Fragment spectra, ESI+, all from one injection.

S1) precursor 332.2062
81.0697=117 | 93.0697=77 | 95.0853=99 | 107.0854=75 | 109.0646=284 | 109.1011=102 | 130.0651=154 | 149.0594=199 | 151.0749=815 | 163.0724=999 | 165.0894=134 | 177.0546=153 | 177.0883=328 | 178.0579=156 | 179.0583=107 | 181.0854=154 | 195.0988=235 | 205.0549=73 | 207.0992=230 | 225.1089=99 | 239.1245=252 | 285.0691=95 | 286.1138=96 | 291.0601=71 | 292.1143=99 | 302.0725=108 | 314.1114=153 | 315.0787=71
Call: Ion formula C16H30NO6+; adduct and structure open. This scan alone may not settle the call. Observed at 237 s.

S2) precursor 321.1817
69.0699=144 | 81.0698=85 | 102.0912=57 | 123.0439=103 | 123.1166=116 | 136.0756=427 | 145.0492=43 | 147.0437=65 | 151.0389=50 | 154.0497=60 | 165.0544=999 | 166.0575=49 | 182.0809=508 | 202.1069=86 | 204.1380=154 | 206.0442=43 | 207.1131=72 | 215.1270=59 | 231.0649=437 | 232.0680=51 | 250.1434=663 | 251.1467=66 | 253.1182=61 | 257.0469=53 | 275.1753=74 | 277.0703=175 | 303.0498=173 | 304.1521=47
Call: Likely formula C17H24N2O4 ([M+H]+, ion C17H25N2O4+). Observed at 237 s.
Peak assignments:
- m/z 275.1753 C16H23N2O2+ (loss of CH2O2)
- m/z 253.1182 C12H17N2O4+ (loss of C5H8)
- m/z 250.1434 C14H20NO3+ (loss of C3H5NO)
- m/z 215.1270 C11H19O4+
- m/z 207.1131 C11H15N2O2+
- m/z 206.0442 C10H8NO4+
- m/z 204.1380 C13H18NO+
- m/z 202.1069 C9H16NO4+
- m/z 182.0809 C9H12NO3+
- m/z 165.0544 C9H9O3+
- m/z 154.0497 C7H8NO3+
- m/z 151.0389 C8H7O3+
- m/z 147.0437 C9H7O2+
- m/z 145.0492 C6H9O4+
- m/z 136.0756 C8H10NO+
- m/z 123.1166 C9H15+
- m/z 123.0439 C7H7O2+
- m/z 102.0912 C5H12NO+
- m/z 81.0698 C6H9+
- m/z 69.0699 C5H9+
Structure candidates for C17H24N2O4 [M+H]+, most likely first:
- CC(C)=CCOc1ccc(CC(NC(=O)C(C)N)C(=O)O)cc1 (in silico): 0.15
- something else: 0.85

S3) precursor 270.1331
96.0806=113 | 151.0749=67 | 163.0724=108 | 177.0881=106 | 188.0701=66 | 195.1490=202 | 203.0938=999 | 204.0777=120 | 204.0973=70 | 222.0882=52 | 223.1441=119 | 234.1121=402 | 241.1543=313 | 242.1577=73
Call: Likely formula C13H19NO5 ([M+H]+, ion C13H20NO5+). This scan alone may not settle the call. Observed at 237 s.
Peak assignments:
- m/z 234.1121 C13H16NO3+ (loss of 2 H2O)
- m/z 204.0777 C12H12O3+•
- m/z 203.0938 C12H13NO2+•
- m/z 188.0701 C11H10NO2+ (loss of C2H10O3)
- m/z 151.0749 C9H11O2+
- m/z 96.0806 C6H10N+

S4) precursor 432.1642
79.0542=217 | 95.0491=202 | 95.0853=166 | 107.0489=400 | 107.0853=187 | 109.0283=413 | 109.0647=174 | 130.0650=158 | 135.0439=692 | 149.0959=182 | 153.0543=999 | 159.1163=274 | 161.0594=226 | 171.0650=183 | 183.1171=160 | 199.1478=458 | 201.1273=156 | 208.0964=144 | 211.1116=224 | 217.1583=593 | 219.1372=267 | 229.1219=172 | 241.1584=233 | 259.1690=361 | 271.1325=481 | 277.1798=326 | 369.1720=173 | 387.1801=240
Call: Ion formula probably C22H26NO8+. Observed at 237 s.
Peak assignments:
- m/z 271.1325 C17H19O3+
- m/z 259.1690 C17H23O2+
- m/z 241.1584 C17H21O+
- m/z 229.1219 C15H17O2+
- m/z 219.1372 C14H19O2+
- m/z 217.1583 C15H21O+
- m/z 211.1116 C15H15O+
- m/z 208.0964 C11H14NO3+
- m/z 201.1273 C14H17O+
- m/z 199.1478 C15H19+
- m/z 183.1171 C14H15+
- m/z 171.0650 C8H11O4+
- m/z 161.0594 C10H9O2+
- m/z 159.1163 C12H15+
- m/z 153.0543 C8H9O3+
- m/z 149.0959 C10H13O+
- m/z 135.0439 C8H7O2+
- m/z 130.0650 C9H8N+
- m/z 109.0647 C7H9O+
- m/z 109.0283 C6H5O2+
- m/z 107.0853 C8H11+
- m/z 107.0489 C7H7O+
- m/z 95.0853 C7H11+
- m/z 95.0491 C6H7O+
- m/z 79.0542 C6H7+

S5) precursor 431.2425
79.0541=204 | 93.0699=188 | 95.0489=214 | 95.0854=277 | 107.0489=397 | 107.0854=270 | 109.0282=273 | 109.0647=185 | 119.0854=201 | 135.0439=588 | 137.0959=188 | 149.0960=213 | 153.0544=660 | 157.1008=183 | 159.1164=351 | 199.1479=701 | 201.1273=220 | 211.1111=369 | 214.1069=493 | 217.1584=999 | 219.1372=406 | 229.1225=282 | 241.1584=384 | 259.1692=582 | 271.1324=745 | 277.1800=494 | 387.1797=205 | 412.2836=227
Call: Likely formula C25H34O6 ([M+H]+, ion C25H35O6+). Observed at 238 s.
Peak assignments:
- m/z 387.1797 C22H27O6+ (loss of C3H8)
- m/z 277.1800 C17H25O3+
- m/z 271.1324 C17H19O3+
- m/z 259.1692 C17H23O2+
- m/z 241.1584 C17H21O+
- m/z 229.1225 C15H17O2+
- m/z 219.1372 C14H19O2+
- m/z 217.1584 C15H21O+
- m/z 211.1111 C15H15O+
- m/z 201.1273 C14H17O+
- m/z 199.1479 C15H19+
- m/z 159.1164 C12H15+
- m/z 157.1008 C12H13+
- m/z 153.0544 C8H9O3+
- m/z 149.0960 C10H13O+
- m/z 137.0959 C9H13O+
- m/z 135.0439 C8H7O2+
- m/z 119.0854 C9H11+
- m/z 109.0647 C7H9O+
- m/z 109.0282 C6H5O2+
- m/z 107.0854 C8H11+
- m/z 107.0489 C7H7O+
- m/z 95.0854 C7H11+
- m/z 95.0489 C6H7O+
- m/z 93.0699 C7H9+
- m/z 79.0541 C6H7+

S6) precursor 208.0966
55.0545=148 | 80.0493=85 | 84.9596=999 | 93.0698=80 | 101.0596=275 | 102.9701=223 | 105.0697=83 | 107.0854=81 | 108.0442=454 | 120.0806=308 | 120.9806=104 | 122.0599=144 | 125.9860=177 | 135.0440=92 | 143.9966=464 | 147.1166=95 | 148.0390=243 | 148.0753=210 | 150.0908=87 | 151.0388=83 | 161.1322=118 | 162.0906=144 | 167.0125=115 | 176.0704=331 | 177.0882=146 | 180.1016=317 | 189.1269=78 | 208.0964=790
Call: Ion formula C11H14NO3+; adduct and structure open. This scan alone may not settle the call. Observed at 238 s.
Peak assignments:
- m/z 208.0964 precursor
- m/z 180.1016 C10H14NO2+ (loss of CO)
- m/z 176.0704 C10H10NO2+ (loss of CH4O)
- m/z 162.0906 C10H12NO+ (loss of CH2O2)
- m/z 151.0388 C8H7O3+ (loss of C3H7N)
- m/z 150.0908 C9H12NO+ (loss of C2H2O2)
- m/z 148.0753 C9H10NO+ (loss of C2H4O2)
- m/z 148.0390 C8H6NO2+ (loss of C3H8O)
- m/z 135.0440 C8H7O2+ (loss of C3H7NO)
- m/z 122.0599 C7H8NO+ (loss of C4H6O2)
- m/z 120.0806 C8H10N+ (loss of C3H4O3)
- m/z 108.0442 C6H6NO+
- m/z 107.0854 C8H11+
- m/z 105.0697 C8H9+
- m/z 101.0596 C5H9O2+
- m/z 93.0698 C7H9+
- m/z 80.0493 C5H6N+
- m/z 55.0545 C4H7+
Structure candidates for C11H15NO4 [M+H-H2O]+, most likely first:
- 5-[2-formyl-5-(hydroxymethyl)pyrrol-1-yl]pentanoic acid, O=Cc1ccc(CO)n1CCCCC(=O)O (in silico): 0.12
- something else: 0.88

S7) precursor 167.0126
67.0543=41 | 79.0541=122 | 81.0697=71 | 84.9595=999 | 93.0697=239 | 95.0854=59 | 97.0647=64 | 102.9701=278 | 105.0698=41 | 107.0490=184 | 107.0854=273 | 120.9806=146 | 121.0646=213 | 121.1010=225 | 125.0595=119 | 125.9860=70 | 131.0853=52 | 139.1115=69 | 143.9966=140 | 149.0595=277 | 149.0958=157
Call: Likely calcium adduct ion: CaC5H7N2O2+. Observed at 239 s.

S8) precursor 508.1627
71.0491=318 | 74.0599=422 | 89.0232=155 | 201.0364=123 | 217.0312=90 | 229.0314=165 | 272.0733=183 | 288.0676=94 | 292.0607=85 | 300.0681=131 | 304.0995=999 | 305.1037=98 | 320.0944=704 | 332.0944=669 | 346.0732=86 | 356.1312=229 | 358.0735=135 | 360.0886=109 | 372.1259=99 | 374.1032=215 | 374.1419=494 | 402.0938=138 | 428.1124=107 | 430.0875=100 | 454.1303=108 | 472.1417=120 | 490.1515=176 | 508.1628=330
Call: Neutral losses: H2O to 490.1515, 2 H2O to 472.1417, 3 H2O to 454.1303. Formula candidates: C24H30NO9S+ (score 0.85, explains 100%). Assuming C24H30NO9S+: peaks explained: 490.1515 C24H28NO8S+, 472.1417 C24H26NO7S+, 454.1303 C24H24NO6S+, 374.1419 C20H24NO4S+, 372.1259 C20H22NO4S+, 360.0886 C18H18NO5S+, 358.0735 C18H16NO5S+, 356.1312 C20H22NO3S+, 346.0732 C17H16NO5S+, 332.0944 C17H18NO4S+, 320.0944 C16H18NO4S+, 304.0995 C16H18NO3S+, 300.0681 C16H14NO3S+, 288.0676 C15H14NO3S+, 272.0733 C15H14NO2S+, 229.0314 C13H9O2S+, 217.0312 C12H9O2S+, 201.0364 C12H9OS+, 89.0232 C3H5O3+, 74.0599 C3H8NO+, 71.0491 C4H7O+. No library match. Observed at 239 s.

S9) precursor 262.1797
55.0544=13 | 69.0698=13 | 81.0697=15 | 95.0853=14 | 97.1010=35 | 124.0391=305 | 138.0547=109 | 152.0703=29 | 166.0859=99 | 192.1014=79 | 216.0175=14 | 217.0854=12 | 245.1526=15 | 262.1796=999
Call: Likely formula C16H23NO2 ([M+H]+, ion C16H24NO2+). Observed at 240 s.
Peak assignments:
- m/z 262.1796 precursor
- m/z 245.1526 C16H21O2+ (loss of NH3)
- m/z 192.1014 C11H14NO2+ (loss of C5H10)
- m/z 166.0859 C9H12NO2+ (loss of C7H12)
- m/z 152.0703 C8H10NO2+
- m/z 138.0547 C7H8NO2+
- m/z 124.0391 C6H6NO2+
- m/z 97.1010 C7H13+
- m/z 95.0853 C7H11+
- m/z 81.0697 C6H9+
- m/z 69.0698 C5H9+
- m/z 55.0544 C4H7+
Structure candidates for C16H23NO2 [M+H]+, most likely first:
- C=CC1(C)CC(C)CC(C)C1c1c(O)cc[nH]c1=O: 0.16
- deoxy-PF1140, CC1CC(C)C2c3c(ccnc3O)OC(C)C2(C)C1: 0.16
- Hypocrellutin B, CC1CC(C)C2c3c(cc[nH]c3=O)OC(C)(C1)C2C: 0.05
- CC=C(C)CC(C)CC(C)=Cc1c(O)cc[nH]c1=O: 0.05
- something else: 0.58

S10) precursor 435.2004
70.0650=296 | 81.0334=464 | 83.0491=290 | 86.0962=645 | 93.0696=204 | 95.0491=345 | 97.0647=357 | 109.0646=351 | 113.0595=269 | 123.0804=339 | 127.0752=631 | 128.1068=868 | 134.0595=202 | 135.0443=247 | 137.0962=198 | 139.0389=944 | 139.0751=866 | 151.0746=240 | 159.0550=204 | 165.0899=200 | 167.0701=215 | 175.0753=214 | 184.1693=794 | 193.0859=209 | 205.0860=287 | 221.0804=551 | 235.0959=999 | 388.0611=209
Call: Fragments with one fitting formula: 139.0389 C7H7O3+, 137.0962 C9H13O+, 128.1068 C7H14NO+, 127.0752 C7H11O2+, 123.0804 C8H11O+, 113.0595 C6H9O2+, 109.0646 C7H9O+, 97.0647 C6H9O+, 95.0491 C6H7O+, 93.0696 C7H9+, 86.0962 C5H12N+, 83.0491 C5H7O+, 81.0334 C5H5O+, 70.0650 C4H8N+. Formula: undetermined. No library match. Observed at 241 s.

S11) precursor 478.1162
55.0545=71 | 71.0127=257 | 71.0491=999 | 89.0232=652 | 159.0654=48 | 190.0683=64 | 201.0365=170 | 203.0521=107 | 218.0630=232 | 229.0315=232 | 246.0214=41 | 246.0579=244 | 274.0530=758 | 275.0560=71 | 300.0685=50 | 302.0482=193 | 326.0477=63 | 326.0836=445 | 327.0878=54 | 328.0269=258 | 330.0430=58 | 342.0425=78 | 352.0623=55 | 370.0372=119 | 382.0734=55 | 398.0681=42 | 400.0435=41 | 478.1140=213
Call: Fragments with one fitting formula: 89.0232 C3H5O3+, 71.0491 C4H7O+, 71.0127 C3H3O2+, 55.0545 C4H7+. Formula candidates: C22H24NO9S+ (score 0.38, explains 93%). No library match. Observed at 241 s.

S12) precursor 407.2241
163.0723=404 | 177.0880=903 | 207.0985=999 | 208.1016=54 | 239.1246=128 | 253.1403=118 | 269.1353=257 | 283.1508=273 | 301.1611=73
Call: Likely formula C15H30N6O7 ([M+H]+, ion C15H31N6O7+). Observed at 242 s.
Peak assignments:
- m/z 301.1611 C11H21N6O4+
- m/z 207.0985 C8H11N6O+
- m/z 177.0880 C7H9N6+
- m/z 163.0723 C6H7N6+
Structure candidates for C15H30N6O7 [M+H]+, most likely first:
- COCOCN(COC)c1nc(N(CO)COC)nc(N(COC)COC)n1: 0.49
- something else: 0.51

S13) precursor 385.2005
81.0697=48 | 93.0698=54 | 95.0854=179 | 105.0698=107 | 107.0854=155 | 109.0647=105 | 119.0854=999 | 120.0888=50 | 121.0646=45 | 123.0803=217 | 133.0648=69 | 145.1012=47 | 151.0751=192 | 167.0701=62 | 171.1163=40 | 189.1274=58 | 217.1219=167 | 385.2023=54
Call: Ion formula probably C23H29O5+. Observed at 243 s.
Peak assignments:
- m/z 385.2023 precursor
- m/z 217.1219 C14H17O2+
- m/z 189.1274 C13H17O+
- m/z 171.1163 C13H15+
- m/z 167.0701 C9H11O3+
- m/z 151.0751 C9H11O2+
- m/z 145.1012 C11H13+
- m/z 133.0648 C9H9O+
- m/z 123.0803 C8H11O+
- m/z 121.0646 C8H9O+
- m/z 119.0854 C9H11+
- m/z 109.0647 C7H9O+
- m/z 107.0854 C8H11+
- m/z 105.0698 C8H9+
- m/z 95.0854 C7H11+
- m/z 93.0698 C7H9+
- m/z 81.0697 C6H9+

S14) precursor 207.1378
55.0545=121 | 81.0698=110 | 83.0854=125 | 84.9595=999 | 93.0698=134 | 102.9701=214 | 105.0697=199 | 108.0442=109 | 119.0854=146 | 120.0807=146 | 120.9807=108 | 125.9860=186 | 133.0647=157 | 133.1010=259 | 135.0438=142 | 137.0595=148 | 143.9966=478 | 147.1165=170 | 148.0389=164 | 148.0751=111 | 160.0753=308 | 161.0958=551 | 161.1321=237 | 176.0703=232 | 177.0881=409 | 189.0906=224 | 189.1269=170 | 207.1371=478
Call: Neutral losses: H2O to 189.1269, CH2O2 to 161.1321, C2H6O to 161.0958, C2H4O2 to 147.1165. Fragments with one fitting formula: 161.1321 C12H17+, 147.1165 C11H15+, 137.0595 C8H9O2+, 133.1010 C10H13+, 119.0854 C9H11+, 105.0697 C8H9+, 93.0698 C7H9+, 83.0854 C6H11+, 81.0698 C6H9+, 55.0545 C4H7+. Formula: undetermined. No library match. Observed at 243 s.

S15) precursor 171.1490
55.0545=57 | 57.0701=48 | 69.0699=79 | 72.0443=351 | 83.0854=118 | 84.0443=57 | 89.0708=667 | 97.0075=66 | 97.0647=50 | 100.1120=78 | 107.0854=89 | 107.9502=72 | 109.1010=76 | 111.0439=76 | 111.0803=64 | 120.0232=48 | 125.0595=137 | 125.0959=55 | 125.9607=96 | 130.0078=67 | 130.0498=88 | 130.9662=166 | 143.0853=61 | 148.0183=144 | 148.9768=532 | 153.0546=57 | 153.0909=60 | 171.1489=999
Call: Tentatively 3-Cyclohexyl-1,1-dimethylurea, CN(C)C(=O)NC1CCCCC1 (C9H18N2O, [M+H]+). Observed at 244 s.
Peak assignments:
- m/z 171.1489 precursor
- m/z 125.0959 C8H13O+ (loss of CH6N2)
- m/z 111.0803 C7H11O+ (loss of C2H8N2)
- m/z 109.1010 C8H13+ (loss of CH6N2O)
- m/z 107.0854 C8H11+ (loss of CH8N2O)
- m/z 100.1120 C6H14N+ (loss of C3H5NO)
- m/z 97.0647 C6H9O+ (loss of C3H10N2)
- m/z 89.0708 C3H9N2O+ (loss of C6H10)
- m/z 84.0443 C4H6NO+ (loss of C5H13N)
- m/z 83.0854 C6H11+ (loss of C3H8N2O)
- m/z 72.0443 C3H6NO+ (loss of C6H13N)
- m/z 69.0699 C5H9+
- m/z 57.0701 C4H9+
- m/z 55.0545 C4H7+
Structure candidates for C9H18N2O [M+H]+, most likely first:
- 3-Cyclohexyl-1,1-dimethylurea, CN(C)C(=O)NC1CCCCC1: 0.56
- something else: 0.44

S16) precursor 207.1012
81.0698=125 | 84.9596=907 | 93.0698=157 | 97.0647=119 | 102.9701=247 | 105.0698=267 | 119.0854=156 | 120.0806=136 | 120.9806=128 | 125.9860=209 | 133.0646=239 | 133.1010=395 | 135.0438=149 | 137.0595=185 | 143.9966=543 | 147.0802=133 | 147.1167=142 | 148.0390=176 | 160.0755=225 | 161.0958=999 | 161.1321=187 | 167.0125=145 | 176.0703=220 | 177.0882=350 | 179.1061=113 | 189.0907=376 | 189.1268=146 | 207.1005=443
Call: Neutral losses: H2O to 189.0907, CH2O2 to 161.0958, C2H4O2 to 147.0802, C2H2O3 to 133.1010. Fragments with one fitting formula: 147.1167 C11H15+, 137.0595 C8H9O2+, 133.1010 C10H13+, 119.0854 C9H11+, 105.0698 C8H9+, 97.0647 C6H9O+, 93.0698 C7H9+, 81.0698 C6H9+. Formula: undetermined. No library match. Observed at 244 s.

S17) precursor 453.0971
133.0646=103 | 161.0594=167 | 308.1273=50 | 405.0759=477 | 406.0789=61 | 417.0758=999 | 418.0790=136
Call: Ion formula probably C21H23Cl2N2O5+. Observed at 245 s.
Peak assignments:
- m/z 417.0758 C21H19Cl2N2O3+ (loss of 2 H2O)
- m/z 405.0759 C20H19Cl2N2O3+ (loss of CH4O2)
- m/z 308.1273 C19H18NO3+
- m/z 161.0594 C10H9O2+
- m/z 133.0646 C9H9O+

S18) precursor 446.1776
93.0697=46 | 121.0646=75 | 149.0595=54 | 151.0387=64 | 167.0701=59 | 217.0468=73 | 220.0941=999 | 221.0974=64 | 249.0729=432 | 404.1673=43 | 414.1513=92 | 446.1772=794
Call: Fragments with one fitting formula: 121.0646 C8H9O+. Formula candidates: C21H29NNaO8+ (score 0.20, explains 89%). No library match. Observed at 246 s.

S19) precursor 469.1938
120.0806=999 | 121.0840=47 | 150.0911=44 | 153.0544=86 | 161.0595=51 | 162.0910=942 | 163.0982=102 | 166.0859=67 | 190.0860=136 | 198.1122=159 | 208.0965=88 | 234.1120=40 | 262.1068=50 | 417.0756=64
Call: Fragments with one fitting formula: 153.0544 C8H9O3+, 120.0806 C8H10N+. Formula: undetermined. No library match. Observed at 246 s.

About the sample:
Organism: Alternaria
Acquired on: Q Exactive
Study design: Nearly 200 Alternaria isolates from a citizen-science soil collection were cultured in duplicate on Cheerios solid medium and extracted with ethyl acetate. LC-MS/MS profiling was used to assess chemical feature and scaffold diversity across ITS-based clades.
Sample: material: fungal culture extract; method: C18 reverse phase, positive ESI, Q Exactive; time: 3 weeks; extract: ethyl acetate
Title: Chemical and Genetic Fungal Diversity
Keywords: LCMS, ALTERNARIA
